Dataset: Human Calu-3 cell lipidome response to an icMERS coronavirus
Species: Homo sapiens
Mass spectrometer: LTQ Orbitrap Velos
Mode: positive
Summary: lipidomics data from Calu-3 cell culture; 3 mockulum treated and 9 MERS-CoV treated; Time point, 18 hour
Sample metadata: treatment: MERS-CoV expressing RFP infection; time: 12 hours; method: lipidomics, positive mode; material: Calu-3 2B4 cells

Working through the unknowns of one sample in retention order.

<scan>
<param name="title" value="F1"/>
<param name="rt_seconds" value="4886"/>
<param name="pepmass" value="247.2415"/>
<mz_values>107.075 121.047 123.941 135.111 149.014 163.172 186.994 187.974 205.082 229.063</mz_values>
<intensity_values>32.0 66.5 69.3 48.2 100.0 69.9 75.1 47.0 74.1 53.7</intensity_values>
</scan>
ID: Best ion formula, uncertain: C18H31+. Much of the strong signal is not assigned to this ion.

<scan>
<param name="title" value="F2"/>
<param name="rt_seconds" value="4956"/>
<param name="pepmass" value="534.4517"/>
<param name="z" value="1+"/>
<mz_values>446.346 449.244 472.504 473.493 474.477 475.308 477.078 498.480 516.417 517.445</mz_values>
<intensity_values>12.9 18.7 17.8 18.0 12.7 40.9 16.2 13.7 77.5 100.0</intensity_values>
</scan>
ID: Best ion formula, uncertain: C33H60NO4+.

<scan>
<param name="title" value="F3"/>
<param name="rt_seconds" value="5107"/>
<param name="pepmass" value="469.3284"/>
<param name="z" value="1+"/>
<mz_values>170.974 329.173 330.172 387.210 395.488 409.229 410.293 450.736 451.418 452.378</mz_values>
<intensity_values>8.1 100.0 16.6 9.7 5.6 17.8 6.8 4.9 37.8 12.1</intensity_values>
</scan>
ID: Best ion formula, uncertain: C28H46NaO4+. (p = 0.62).
Fragment ions: m/z 329.173 C18H26NaO4+

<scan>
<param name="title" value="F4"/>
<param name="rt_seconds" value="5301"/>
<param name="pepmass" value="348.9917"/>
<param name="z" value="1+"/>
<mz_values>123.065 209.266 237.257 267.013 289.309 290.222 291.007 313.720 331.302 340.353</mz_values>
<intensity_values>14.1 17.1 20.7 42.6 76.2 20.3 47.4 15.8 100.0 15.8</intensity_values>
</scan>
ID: No formula scored well. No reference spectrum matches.
